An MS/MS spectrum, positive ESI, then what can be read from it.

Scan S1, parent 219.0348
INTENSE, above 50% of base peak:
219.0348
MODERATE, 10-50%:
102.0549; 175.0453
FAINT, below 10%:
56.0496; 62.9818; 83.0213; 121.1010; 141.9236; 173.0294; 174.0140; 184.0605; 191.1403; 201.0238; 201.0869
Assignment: Mass differences fit H2O to 201.0238, CO2 to 175.0453, CH3NO to 174.0140, CH2O2 to 173.0294. Candidate ion formulas, none certain: C7H12N2O2PS+, score 0.09. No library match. Elutes at 2.4 min.

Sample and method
Sample origin: Homo sapiens
This injection: material: serum (reference material SRM 971); method: LC-MS/MS positive, data-dependent MS2 setting IE2
Title: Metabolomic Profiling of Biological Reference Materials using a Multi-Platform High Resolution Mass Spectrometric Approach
